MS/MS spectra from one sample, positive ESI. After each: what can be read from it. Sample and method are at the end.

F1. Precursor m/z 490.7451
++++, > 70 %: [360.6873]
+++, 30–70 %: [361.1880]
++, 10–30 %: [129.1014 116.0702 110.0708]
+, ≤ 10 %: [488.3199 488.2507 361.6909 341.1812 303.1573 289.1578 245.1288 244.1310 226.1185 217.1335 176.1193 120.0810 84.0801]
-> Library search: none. No formula scored well. By mass alone: 116.0702 C5H10NO2+, 84.0801 C5H10N+. RT = 1.4 min

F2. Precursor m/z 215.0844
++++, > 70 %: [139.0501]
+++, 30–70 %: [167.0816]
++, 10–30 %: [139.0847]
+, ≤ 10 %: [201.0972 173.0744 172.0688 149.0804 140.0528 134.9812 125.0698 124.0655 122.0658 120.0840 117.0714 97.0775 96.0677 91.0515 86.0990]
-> Ion formula probably C9H15N2O2S+. RT = 2.0 min.
Annotated peaks: m/z 139.0501 C6H7N2O2+ loss of C3H8S | m/z 167.0816 C8H11N2O2+ loss of CH4S

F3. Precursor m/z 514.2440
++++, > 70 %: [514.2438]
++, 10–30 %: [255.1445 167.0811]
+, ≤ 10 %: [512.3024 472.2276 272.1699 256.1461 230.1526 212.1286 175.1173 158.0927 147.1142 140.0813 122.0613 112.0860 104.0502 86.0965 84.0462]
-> C21H36N7O6S+; most likely C21H35N7O6S as [M+H]+. No structure assigned. RT = 1.7 min.
Chance of each structure for C21H35N7O6S [M+H]+: CSCCC(NC(=O)C1CCC(=O)N1)C(=O)N1CCCC1C(=O)NC(CCCNC(=N)N)C(=O)O (in silico), p=0.10 | not listed, p=0.90
Annotated peaks: m/z 86.0965 C5H12N+ | m/z 104.0502 C7H6N+ | m/z 112.0860 C5H10N3+ | m/z 140.0813 C6H10N3O+ | m/z 158.0927 C6H12N3O2+ | m/z 167.0811 C8H11N2O2+ | m/z 230.1526 C15H20NO+ | m/z 255.1445 C11H19N4O3+ | m/z 272.1699 C11H22N5O3+ | m/z 514.2438 C21H36N7O6S+ precursor

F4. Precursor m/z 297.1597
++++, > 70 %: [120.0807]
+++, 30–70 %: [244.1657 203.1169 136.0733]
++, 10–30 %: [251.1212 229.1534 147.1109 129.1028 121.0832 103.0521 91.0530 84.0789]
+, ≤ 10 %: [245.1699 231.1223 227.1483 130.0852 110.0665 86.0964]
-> Ion formula probably C18H21N2O2+. A better scan would help confirm this. Some main peaks are unassigned, so the spectrum may be mixed. RT = 1.8 min

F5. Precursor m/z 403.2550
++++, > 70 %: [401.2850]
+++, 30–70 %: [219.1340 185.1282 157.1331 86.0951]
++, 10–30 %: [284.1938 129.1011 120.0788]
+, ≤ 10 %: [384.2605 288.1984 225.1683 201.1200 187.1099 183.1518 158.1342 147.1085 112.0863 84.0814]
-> C18H35N4O6+; most likely C18H34N4O6 as [M+H]+. No structure assigned. Class: Polypeptides. RT = 1.3 min.
Annotated peaks: m/z 84.0814 C5H10N+ | m/z 86.0951 C5H12N+ | m/z 112.0863 C5H10N3+ | m/z 129.1011 C6H13N2O+ | m/z 157.1331 C8H17N2O+ | m/z 185.1282 C9H17N2O2+ | m/z 219.1340 C9H19N2O4+

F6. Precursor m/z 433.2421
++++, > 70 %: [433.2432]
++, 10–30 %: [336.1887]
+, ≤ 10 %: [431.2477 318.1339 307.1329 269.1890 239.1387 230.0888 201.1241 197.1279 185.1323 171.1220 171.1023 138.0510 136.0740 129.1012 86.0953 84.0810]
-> Ion formula probably C20H34N4NaO5+. This ion alone may not settle the call. RT = 1.6 min.
Annotated peaks: m/z 84.0810 C5H10N+ | m/z 86.0953 C5H12N+ | m/z 129.1012 C6H13N2O+ | m/z 171.1023 C9H15O3+ | m/z 171.1220 C5H16N4NaO+ | m/z 185.1323 C14H17+ | m/z 197.1279 C10H17N2O2+ | m/z 230.0888 C10H13N3NaO2+ | m/z 433.2432 C20H34N4NaO5+ precursor

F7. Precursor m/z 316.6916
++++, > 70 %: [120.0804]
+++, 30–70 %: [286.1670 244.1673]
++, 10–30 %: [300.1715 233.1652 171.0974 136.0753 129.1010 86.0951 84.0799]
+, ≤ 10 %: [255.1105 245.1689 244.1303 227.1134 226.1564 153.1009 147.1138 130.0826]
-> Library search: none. No formula scored well. By mass alone: 86.0951 C5H12N+, 84.0799 C5H10N+. RT = 1.7 min

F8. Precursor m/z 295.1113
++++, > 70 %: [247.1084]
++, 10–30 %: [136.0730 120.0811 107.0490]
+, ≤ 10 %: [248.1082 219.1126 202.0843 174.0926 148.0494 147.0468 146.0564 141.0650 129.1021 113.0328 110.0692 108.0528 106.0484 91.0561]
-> Ion formula probably C14H19N2O3S+. A better scan would help confirm this. RT = 1.7 min.
Chance of each structure for C14H18N2O3S [M+H]+: CSCCC1NC(=O)C(Cc2ccc(O)cc2)NC1=O, p=0.30 | not listed, p=0.70
Annotated peaks: m/z 91.0561 C4H11S+ | m/z 107.0490 C7H7O+ | m/z 129.1021 C6H13N2O+ | m/z 147.0468 C6H11O2S+ | m/z 202.0843 C12H12NO2+ loss of C2H7NOS | m/z 219.1126 C12H15N2O2+ loss of C2H4OS | m/z 247.1084 C13H15N2O3+ loss of CH4S

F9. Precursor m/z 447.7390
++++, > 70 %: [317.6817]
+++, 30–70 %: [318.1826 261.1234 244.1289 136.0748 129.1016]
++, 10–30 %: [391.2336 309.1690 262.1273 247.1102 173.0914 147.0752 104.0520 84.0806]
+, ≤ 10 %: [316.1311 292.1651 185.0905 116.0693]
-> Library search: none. No formula scored well. By mass alone: 147.0752 C5H11N2O3+, 116.0693 C5H10NO2+, 84.0806 C5H10N+. RT = 1.5 min

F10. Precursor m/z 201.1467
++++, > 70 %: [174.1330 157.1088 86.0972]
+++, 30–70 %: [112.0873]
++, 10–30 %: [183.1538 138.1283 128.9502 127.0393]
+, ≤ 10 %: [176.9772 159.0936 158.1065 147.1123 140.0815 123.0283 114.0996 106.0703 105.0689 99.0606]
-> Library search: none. No formula scored well. RT = 1.3 min

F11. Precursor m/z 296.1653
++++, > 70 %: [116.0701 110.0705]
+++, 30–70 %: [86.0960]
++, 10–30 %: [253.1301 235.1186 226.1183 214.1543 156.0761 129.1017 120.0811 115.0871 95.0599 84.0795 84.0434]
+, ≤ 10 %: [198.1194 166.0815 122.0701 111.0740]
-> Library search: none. Candidate ion formulas, none certain: C11H26N3O4S+ 0.20. By mass alone: 116.0701 C5H10NO2+, 115.0871 C5H11N2O+, 95.0599 C5H7N2+, 86.0960 C5H12N+, 84.0795 C5H10N+. RT = 1.3 min

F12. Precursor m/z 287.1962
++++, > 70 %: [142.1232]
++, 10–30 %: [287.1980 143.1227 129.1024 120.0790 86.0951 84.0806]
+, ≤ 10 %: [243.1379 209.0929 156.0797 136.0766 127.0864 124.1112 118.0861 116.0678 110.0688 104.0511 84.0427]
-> Ion formula probably C14H27N2O4+. RT = 1.3 min.
Annotated peaks: m/z 84.0806 C5H10N+ | m/z 86.0951 C5H12N+ | m/z 118.0861 C5H12NO2+ | m/z 124.1112 C8H14N+ | m/z 127.0864 C6H11N2O+ | m/z 129.1024 C6H13N2O+ | m/z 142.1232 C8H16NO+ | m/z 156.0797 C11H10N+ | m/z 287.1980 C14H27N2O4+ precursor

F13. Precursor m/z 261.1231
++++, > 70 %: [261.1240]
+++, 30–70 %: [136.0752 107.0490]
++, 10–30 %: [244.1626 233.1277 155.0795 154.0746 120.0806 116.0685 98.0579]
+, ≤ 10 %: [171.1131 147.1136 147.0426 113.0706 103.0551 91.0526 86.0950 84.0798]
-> Likely cyclo(tyrosyl-prolyl), O=C1NC(Cc2ccc(O)cc2)C(=O)N2CCCC12 or a close isomer (C14H16N2O3, [M+H]+). Class: Carboxylic acids and derivatives. RT = 1.6 min.
Chance of each structure for C14H16N2O3 [M+H]+: cyclo(tyrosyl-prolyl), O=C1NC(Cc2ccc(O)cc2)C(=O)N2CCCC12, p=0.86 | O=C1NC2CCCN(C2=O)C1Cc1ccc(O)cc1, p=0.07 | not listed, p=0.07
Annotated peaks: m/z 84.0798 C5H10N+ | m/z 86.0950 C5H12N+ | m/z 103.0551 C8H7+ | m/z 107.0490 C7H7O+ | m/z 113.0706 C5H9N2O+ | m/z 136.0752 C8H10NO+ | m/z 147.0426 C9H7O2+ | m/z 233.1277 C13H17N2O2+ loss of CO | m/z 261.1240 C14H17N2O3+ precursor

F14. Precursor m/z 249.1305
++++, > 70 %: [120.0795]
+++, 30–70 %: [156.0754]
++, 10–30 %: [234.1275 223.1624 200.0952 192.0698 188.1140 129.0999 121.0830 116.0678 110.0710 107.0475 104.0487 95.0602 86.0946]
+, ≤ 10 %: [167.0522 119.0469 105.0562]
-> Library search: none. No formula scored well. By mass alone: 95.0602 C5H7N2+. RT = 1.7 min

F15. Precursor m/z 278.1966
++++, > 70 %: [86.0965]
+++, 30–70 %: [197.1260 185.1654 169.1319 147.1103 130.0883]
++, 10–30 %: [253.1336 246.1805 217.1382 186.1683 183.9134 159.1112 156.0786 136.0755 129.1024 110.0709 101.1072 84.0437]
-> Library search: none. No formula scored well. By mass alone: 129.1024 C6H13N2O+, 101.1072 C5H13N2+, 86.0965 C5H12N+. RT = 1.7 min

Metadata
Source given for the study: Homo sapiens
MS platform: maXis
This injection: method: C18 reverse phase, positive ESI, maXis Impact HD; medium: tryptic soy broth; strain: Escherichia sp. 3 2 53FAA; setting: aerobic; extract: SPE, 100% methanol elution; material: culture supernatant
Dataset: HMP cultures full set
